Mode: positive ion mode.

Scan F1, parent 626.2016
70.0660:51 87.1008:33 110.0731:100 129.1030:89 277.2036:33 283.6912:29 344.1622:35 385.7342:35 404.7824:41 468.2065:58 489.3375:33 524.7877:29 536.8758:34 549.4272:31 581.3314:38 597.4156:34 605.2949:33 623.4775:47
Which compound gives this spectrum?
Not annotated. The spectrum may be mixed. RT 366 s. Collision energy 15.

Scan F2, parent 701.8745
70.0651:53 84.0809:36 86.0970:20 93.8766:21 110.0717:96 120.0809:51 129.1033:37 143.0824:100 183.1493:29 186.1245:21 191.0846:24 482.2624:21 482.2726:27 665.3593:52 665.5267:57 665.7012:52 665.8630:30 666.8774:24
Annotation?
No annotation. The spectrum may be mixed. RT 370 s. Collision energy 15.

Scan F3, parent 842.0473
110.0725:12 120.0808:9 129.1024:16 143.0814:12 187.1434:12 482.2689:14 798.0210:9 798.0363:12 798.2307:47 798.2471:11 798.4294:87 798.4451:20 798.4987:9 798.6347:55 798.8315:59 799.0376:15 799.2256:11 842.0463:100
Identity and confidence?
No confident match or formula. The spectrum may be mixed. RT 371 s. Collision energy 15.

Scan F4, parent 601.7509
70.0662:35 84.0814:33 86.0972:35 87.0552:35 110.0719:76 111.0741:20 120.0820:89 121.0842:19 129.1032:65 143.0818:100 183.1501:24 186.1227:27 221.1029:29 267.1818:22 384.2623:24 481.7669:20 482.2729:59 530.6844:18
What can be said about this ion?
Not annotated. The spectrum may be mixed. RT 371 s. Collision energy 15.

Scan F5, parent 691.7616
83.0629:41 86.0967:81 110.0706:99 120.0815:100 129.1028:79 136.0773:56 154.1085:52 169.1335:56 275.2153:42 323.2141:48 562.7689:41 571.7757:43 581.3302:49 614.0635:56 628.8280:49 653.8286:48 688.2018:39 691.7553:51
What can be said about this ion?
Unknown. The spectrum may be mixed. RT 372 s. Collision energy 15.

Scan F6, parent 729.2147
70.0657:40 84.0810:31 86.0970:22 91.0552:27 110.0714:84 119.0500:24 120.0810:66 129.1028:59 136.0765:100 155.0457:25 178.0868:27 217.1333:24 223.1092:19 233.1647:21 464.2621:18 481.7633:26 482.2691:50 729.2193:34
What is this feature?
Not annotated. The spectrum may be mixed. RT 374 s. Collision energy 15.

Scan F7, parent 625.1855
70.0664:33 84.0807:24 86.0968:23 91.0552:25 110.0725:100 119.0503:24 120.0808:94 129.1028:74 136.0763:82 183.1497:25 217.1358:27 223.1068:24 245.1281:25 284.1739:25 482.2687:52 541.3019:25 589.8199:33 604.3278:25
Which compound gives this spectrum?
Not annotated. The spectrum may be mixed. RT 375 s. Collision energy 15.

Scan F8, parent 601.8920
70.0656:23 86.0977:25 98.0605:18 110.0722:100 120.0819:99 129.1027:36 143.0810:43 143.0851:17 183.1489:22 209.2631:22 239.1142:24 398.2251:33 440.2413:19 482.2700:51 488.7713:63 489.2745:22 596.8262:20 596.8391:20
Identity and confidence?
No confident match or formula. The spectrum may be mixed. RT 376 s. Collision energy 15.

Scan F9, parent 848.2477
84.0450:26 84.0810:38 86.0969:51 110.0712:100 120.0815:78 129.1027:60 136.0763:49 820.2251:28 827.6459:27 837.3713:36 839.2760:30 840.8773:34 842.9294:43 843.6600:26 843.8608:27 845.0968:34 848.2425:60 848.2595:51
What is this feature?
No annotation. The spectrum may be mixed. RT 376 s. Collision energy 15.

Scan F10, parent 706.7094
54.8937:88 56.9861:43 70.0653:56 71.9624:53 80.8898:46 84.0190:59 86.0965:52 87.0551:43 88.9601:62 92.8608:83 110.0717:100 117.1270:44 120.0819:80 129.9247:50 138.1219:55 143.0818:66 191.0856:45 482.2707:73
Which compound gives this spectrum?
No confident match or formula. The spectrum may be mixed. RT 378 s. Collision energy 15.

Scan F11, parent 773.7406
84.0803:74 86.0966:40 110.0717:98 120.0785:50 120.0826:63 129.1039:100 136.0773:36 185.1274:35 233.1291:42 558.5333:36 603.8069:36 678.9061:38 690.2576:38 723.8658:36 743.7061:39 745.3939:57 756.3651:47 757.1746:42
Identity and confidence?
No confident match or formula. The spectrum may be mixed. RT 379 s. Collision energy 15.

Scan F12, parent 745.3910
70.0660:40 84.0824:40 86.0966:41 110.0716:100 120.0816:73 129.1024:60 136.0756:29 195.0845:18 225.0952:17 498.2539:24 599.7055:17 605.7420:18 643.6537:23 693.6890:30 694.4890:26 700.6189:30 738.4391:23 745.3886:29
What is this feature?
No confident match or formula. The spectrum may be mixed. RT 380 s. Collision energy 15.

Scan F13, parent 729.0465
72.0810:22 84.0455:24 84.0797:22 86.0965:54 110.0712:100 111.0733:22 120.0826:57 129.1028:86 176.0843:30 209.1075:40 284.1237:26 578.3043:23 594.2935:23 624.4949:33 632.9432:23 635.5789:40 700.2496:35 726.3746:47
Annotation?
Not annotated. The spectrum may be mixed. RT 381 s. Collision energy 15.

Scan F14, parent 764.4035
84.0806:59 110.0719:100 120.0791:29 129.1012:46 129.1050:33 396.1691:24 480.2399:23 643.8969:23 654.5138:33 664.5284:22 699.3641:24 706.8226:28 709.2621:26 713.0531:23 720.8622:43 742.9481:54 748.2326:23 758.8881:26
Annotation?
Unknown. The spectrum may be mixed. RT 381 s. Collision energy 15.

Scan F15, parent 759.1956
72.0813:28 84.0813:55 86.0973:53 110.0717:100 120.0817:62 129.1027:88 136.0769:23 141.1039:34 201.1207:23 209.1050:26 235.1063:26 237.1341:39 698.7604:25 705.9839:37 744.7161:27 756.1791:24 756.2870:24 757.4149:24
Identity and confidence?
Unknown. The spectrum may be mixed. RT 383 s. Collision energy 15.

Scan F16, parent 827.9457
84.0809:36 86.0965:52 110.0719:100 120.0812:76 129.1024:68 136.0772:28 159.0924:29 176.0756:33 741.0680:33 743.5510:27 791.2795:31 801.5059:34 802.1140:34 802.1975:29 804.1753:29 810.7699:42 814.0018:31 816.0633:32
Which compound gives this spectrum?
Unknown. The spectrum may be mixed. RT 384 s. Collision energy 15.

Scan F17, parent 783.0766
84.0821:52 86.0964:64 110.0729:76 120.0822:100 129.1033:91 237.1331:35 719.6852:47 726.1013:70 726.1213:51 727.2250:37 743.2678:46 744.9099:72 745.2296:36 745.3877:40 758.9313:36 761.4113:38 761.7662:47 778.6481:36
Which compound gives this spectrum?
Unassigned. The spectrum may be mixed. RT 385 s. Collision energy 15.

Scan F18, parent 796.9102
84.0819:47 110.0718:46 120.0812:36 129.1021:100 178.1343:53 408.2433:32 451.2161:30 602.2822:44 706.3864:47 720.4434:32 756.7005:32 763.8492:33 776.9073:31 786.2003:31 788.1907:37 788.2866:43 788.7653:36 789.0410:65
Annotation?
Precursor loses HF to 776.9073. The spectrum may be mixed. RT 387 s. Collision energy 15.

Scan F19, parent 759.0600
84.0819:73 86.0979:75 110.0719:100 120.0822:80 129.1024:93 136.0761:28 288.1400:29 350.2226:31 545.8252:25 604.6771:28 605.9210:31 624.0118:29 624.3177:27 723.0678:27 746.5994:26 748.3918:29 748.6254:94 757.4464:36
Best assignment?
Not annotated. The spectrum may be mixed. RT 389 s. Collision energy 15.

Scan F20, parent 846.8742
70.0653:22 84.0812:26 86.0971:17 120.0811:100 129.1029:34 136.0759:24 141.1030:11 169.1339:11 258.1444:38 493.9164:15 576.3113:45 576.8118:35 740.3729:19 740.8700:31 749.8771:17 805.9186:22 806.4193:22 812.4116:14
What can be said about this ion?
Unknown. The spectrum may be mixed. RT 390 s. Collision energy 15.

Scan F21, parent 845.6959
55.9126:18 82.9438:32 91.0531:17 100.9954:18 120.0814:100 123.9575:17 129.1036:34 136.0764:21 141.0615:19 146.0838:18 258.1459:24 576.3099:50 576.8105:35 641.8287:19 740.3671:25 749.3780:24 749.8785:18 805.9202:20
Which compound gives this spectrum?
Not annotated. The spectrum may be mixed. RT 391 s. Collision energy 15.

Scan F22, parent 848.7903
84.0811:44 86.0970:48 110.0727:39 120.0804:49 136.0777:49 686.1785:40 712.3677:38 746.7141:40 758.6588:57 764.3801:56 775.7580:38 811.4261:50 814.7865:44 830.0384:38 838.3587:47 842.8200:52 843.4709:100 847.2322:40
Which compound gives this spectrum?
Unassigned. The spectrum may be mixed. RT 392 s. Collision energy 15.

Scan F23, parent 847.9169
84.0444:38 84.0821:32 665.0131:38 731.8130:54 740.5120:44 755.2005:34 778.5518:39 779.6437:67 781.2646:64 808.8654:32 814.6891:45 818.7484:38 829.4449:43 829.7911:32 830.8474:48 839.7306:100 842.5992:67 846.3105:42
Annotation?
Not annotated. The spectrum may be mixed. RT 396 s. Collision energy 15.

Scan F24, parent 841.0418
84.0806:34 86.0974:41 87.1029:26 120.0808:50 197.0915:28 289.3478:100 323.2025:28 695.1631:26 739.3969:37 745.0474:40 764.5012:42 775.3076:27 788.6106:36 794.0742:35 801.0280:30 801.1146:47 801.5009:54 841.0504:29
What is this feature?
Unknown. The spectrum may be mixed. RT 397 s. Collision energy 15.

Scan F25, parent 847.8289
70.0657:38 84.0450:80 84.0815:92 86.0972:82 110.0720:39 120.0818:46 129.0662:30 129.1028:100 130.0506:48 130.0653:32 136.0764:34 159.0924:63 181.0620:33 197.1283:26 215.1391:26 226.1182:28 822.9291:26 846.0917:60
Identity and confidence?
Unknown. The spectrum may be mixed. RT 400 s. Collision energy 15.

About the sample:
Mass spectrometer: Waters SYNAPT G2-S
